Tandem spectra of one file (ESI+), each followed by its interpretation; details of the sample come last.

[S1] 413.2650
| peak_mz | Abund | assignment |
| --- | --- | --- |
| 413.2629 | 1.00 | precursor |
| 301.1407 | 0.47 | C16H22NaO4+ |
| 189.0175 | 0.14 |  |
| 189.1317 | 0.09 |  |
| 365.3575 | 0.08 |  |
| 170.9986 | 0.07 |  |
| 302.1360 | 0.06 |  |
| 151.0352 | 0.06 | C6H8NaO3+ |
| 159.1148 | 0.05 |  |
| 227.1818 | 0.05 |  |
| 214.0626 | 0.05 |  |
| 190.0204 | 0.04 |  |
| 297.3413 | 0.04 |  |
| 411.3417 | 0.04 |  |
| 411.3775 | 0.04 |  |
| 148.1157 | 0.04 |  |
| 309.0875 | 0.04 |  |
| 333.1925 | 0.04 |  |
| 246.1807 | 0.03 |  |
| 286.1862 | 0.03 |  |
| 357.1057 | 0.03 |  |
| 171.9895 | 0.03 |  |
[M+Na]+ of C24H38O4; a weak lead is Dioctyl Phthalate, CCCCCCCCOC(=O)c1ccccc1C(=O)OCCCCCCCC or something close to it. Confidence 0.57. RT = 8.4 min.
Structure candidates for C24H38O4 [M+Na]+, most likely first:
  Dioctyl Phthalate, CCCCCCCCOC(=O)c1ccccc1C(=O)OCCCCCCCC, p=0.57
  Diisooctyl phthalate, CC(C)CCCCCOC(=O)c1ccccc1C(=O)OCCCCCC(C)C, p=0.09
  CCCCCCC(C)OC(=O)c1ccccc1C(=O)OC(C)CCCCCC, p=0.04
  something else, p=0.30

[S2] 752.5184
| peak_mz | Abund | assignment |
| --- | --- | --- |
| 611.5051 | 1.00 |  |
| 164.0079 | 0.97 | C2H8NNaO4P+ |
| 589.5195 | 0.73 |  |
| 752.5173 | 0.71 | precursor |
| 120.9665 | 0.54 |  |
| 579.3591 | 0.52 |  |
| 709.4794 | 0.50 | C38H71NaO8P+ loss of C2H5N |
| 705.5079 | 0.39 |  |
| 607.5314 | 0.33 |  |
| 710.4837 | 0.27 |  |
| 413.2677 | 0.26 |  |
| 395.3166 | 0.22 | C24H43O4+ |
| 580.3668 | 0.22 |  |
| 749.5500 | 0.22 |  |
| 749.4867 | 0.21 |  |
| 590.5182 | 0.21 |  |
| 612.5134 | 0.20 |  |
| 563.5092 | 0.20 |  |
| 706.5000 | 0.19 |  |
| 750.5478 | 0.19 |  |
| 609.5172 | 0.17 |  |
| 609.5408 | 0.16 |  |
Likely formula C40H76NO8P ([M+Na]+, ion C40H76NNaO8P+). Likely class: Glycerophospholipids. Confidence 0.75. RT = 8.6 min

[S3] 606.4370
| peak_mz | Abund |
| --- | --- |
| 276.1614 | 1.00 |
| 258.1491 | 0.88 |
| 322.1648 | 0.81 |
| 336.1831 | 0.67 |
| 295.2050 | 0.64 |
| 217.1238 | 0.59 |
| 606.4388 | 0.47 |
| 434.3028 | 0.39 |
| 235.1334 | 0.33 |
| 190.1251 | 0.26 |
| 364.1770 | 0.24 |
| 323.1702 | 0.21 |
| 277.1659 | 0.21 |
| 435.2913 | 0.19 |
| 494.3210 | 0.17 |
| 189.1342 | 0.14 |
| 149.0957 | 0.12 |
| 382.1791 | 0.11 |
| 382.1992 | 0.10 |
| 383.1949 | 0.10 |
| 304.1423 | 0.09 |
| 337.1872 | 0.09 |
Ranked ion formulas (unconfirmed): C35H60NO7+ (86% of fragment height). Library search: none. RT = 8.6 min

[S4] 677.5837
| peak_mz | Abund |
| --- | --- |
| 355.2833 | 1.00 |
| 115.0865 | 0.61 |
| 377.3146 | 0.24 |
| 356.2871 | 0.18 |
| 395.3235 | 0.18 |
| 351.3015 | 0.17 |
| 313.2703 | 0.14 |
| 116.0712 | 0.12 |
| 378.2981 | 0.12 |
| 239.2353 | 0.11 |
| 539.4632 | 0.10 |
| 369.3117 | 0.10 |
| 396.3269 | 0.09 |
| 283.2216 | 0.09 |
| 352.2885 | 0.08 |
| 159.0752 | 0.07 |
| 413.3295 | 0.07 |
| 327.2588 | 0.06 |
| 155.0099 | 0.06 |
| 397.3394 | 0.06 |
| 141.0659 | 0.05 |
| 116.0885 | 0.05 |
Small ions: 116.0712 C5H10NO2+, 115.0865 C5H11N2O+. No formula scored well. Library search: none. RT = 8.6 min

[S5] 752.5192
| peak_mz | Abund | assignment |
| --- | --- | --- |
| 611.4990 | 1.00 | C38H68NaO4+ |
| 164.0069 | 0.82 | C2H8NNaO4P+ |
| 589.5143 | 0.70 |  |
| 120.9642 | 0.56 |  |
| 705.5042 | 0.36 |  |
| 579.3557 | 0.33 |  |
| 752.5095 | 0.29 |  |
| 709.4766 | 0.26 | C38H71NaO8P+ loss of C2H5N |
| 590.5131 | 0.25 |  |
| 612.4908 | 0.24 |  |
| 608.5297 | 0.23 |  |
| 706.4907 | 0.23 |  |
| 607.5267 | 0.20 |  |
| 580.3572 | 0.20 |  |
| 749.5271 | 0.18 |  |
| 563.5016 | 0.18 |  |
| 453.2054 | 0.16 |  |
| 609.5450 | 0.16 |  |
| 591.5154 | 0.13 |  |
| 427.2253 | 0.13 |  |
| 184.0748 | 0.12 | C12H10NO+ |
| 576.4952 | 0.12 |  |
Tentative composition C40H76NNaO8P+. Likely class: Glycerophospholipids. Confidence 0.75. RT = 8.6 min

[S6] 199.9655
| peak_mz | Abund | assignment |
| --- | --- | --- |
| 166.9861 | 1.00 |  |
| 165.9768 | 0.99 | C7H4NS2+ loss of H2S |
| 168.9798 | 0.21 |  |
| 167.0124 | 0.18 |  |
| 167.9902 | 0.17 |  |
| 122.0078 | 0.15 |  |
| 130.0402 | 0.09 |  |
| 136.0133 | 0.07 |  |
| 146.0356 | 0.06 |  |
| 156.9728 | 0.05 |  |
| 108.0053 | 0.05 |  |
| 166.9177 | 0.05 |  |
| 96.9389 | 0.05 |  |
| 138.9587 | 0.04 |  |
Tentative composition C7H6NS3+. The call may need more than this one scan. Confidence 0.77. RT = 8.7 min.
Structure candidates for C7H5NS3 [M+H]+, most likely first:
  2-(disulfanyl)-1,3-benzothiazole, SSc1nc2ccccc2s1, p=0.27
  something else, p=0.73

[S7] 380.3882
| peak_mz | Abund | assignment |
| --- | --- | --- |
| 298.3106 | 1.00 | C19H40NO+ loss of C6H10 |
| 299.3135 | 0.19 |  |
| 380.3882 | 0.18 | precursor |
Likely formula C25H49NO ([M+H]+, ion C25H50NO+). Confidence 0.74. RT = 9.1 min

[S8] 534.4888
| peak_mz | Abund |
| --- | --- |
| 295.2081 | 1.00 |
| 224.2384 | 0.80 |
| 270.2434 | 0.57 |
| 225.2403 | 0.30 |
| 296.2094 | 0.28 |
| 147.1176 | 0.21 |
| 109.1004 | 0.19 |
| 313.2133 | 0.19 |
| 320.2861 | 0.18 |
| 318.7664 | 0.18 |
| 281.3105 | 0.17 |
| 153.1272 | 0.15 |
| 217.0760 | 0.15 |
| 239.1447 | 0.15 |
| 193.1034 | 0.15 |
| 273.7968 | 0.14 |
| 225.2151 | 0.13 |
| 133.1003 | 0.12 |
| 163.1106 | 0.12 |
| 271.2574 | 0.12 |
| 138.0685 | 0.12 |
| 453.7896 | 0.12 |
Tentative composition C34H64NO3+. A better scan would help confirm this. Much of the strong signal is not assigned to this ion. RT = 9.5 min

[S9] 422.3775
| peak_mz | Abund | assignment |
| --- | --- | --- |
| 422.3785 | 1.00 | precursor |
| 134.0962 | 0.17 | C9H12N+ |
| 336.2794 | 0.06 |  |
| 337.2727 | 0.04 |  |
| 351.2938 | 0.02 |  |
| 350.2796 | 0.02 |  |
| 262.0762 | 0.02 |  |
| 350.0421 | 0.02 |  |
| 372.0710 | 0.01 |  |
| 148.1128 | 0.01 | C10H14N+ |
| 210.9329 | 0.01 |  |
| 133.0655 | 0.01 |  |
| 239.1977 | 0.01 |  |
| 150.1190 | 0.01 |  |
| 366.2990 | 0.01 |  |
| 253.1876 | 0.01 |  |
| 337.3350 | 0.01 |  |
| 204.1733 | 0.01 | C14H22N+ |
| 238.1577 | 0.01 | C17H20N+ |
| 132.0769 | 0.01 |  |
| 162.1277 | 0.01 | C11H16N+ |
| 167.9921 | 0.01 |  |
Likely formula C30H47N ([M+H]+, ion C30H48N+). Likely class: Benzene and substituted derivatives. Confidence 0.82. RT = 9.6 min

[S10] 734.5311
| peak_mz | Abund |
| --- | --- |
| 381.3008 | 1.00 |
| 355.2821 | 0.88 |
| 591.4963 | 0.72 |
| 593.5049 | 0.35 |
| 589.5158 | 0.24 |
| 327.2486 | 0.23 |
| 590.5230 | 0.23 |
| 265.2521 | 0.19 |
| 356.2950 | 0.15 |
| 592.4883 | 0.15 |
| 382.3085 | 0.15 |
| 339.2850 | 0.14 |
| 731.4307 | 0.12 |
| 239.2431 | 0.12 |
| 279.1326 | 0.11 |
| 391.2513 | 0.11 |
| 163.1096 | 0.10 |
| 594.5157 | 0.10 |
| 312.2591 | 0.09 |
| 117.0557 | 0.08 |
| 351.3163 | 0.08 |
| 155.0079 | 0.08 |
No formula scored well. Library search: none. RT = 9.8 min

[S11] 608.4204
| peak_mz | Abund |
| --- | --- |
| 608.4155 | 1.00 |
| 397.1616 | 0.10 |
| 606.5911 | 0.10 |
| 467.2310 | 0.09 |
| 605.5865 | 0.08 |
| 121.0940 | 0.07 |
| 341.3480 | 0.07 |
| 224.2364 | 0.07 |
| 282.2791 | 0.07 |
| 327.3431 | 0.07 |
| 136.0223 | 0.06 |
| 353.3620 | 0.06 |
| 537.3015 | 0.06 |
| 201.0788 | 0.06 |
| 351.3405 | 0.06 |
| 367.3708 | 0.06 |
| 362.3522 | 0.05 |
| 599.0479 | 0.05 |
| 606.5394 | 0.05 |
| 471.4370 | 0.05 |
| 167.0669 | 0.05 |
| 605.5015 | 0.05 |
Tentative composition C36H60NNaO3P+. Another ion of the same compound would help confirm this. RT = 9.8 min

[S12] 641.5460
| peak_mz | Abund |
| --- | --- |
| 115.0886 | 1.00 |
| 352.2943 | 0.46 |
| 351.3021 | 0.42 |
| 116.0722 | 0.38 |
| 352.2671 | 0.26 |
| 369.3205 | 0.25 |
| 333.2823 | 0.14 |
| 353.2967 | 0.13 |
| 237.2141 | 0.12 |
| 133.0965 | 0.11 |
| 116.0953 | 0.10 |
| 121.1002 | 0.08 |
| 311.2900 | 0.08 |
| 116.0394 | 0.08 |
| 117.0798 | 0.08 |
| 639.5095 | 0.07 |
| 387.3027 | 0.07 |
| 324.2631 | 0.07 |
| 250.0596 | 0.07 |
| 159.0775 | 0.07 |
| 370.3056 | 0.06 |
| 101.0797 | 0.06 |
Small ions: 133.0965 C5H13N2O2+. No formula scored well. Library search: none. RT = 9.9 min

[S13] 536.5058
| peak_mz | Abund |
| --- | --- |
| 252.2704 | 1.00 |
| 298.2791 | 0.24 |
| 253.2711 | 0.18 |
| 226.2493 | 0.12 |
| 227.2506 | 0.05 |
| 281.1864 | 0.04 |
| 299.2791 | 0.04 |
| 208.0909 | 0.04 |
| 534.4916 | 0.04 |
Ranked ion formulas (unconfirmed): C34H66NO3+ (41% of fragment height). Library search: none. RT = 10.0 min

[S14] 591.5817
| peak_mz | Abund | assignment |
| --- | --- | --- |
| 353.3495 | 1.00 | C22H45N2O+ |
| 341.3561 | 0.68 |  |
| 342.3580 | 0.34 |  |
| 324.3262 | 0.29 | C21H42NO+ |
| 354.3487 | 0.28 |  |
| 589.5455 | 0.26 |  |
| 336.3306 | 0.23 |  |
| 589.4246 | 0.22 |  |
| 588.5588 | 0.20 |  |
| 449.2780 | 0.19 |  |
| 167.9893 | 0.10 |  |
| 337.3258 | 0.10 |  |
| 104.1293 | 0.08 |  |
| 324.2727 | 0.08 |  |
| 163.1101 | 0.07 |  |
| 115.9693 | 0.07 |  |
| 103.1214 | 0.07 |  |
| 352.2929 | 0.07 |  |
| 252.2305 | 0.07 | C16H30NO+ |
| 341.0946 | 0.07 |  |
| 151.1540 | 0.07 |  |
| 121.1095 | 0.06 |  |
Tentative composition C38H75N2O2+. Confidence 0.58. RT = 10.2 min

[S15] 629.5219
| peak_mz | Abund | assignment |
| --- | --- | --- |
| 629.5222 | 1.00 | precursor |
| 373.2886 | 0.42 |  |
| 115.0862 | 0.26 | C5H11N2O+ |
| 374.2817 | 0.17 |  |
| 351.2958 | 0.12 | C19H40N2NaO2+ |
| 333.2814 | 0.11 | C22H37O2+ |
| 589.4380 | 0.09 |  |
| 237.2224 | 0.08 | C16H29O+ |
| 236.2345 | 0.06 | C14H31NNa+ |
| 334.2798 | 0.06 |  |
| 185.1418 | 0.06 |  |
| 368.3162 | 0.06 |  |
| 292.0808 | 0.05 |  |
| 373.2177 | 0.05 |  |
| 180.1292 | 0.05 |  |
| 359.2654 | 0.05 | C20H36N2NaO2+ |
| 284.9995 | 0.05 |  |
| 355.0764 | 0.04 |  |
| 290.2544 | 0.04 |  |
| 352.2492 | 0.04 | C20H34NO4+ |
| 590.4360 | 0.04 |  |
| 297.2574 | 0.04 |  |
Tentative composition C37H70N2NaO4+. Another ion of the same compound would help confirm this. Confidence 0.59. RT = 10.3 min

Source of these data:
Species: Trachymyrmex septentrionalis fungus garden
Instrument: maXis
Run details: material: fungus garden; method: reverse phase C18, ESI positive, maXis Q-TOF; latitude and longitude as deposited: 34.92 N, 79.35 W; extract: dichloromethane-methanol 2:1
Dataset: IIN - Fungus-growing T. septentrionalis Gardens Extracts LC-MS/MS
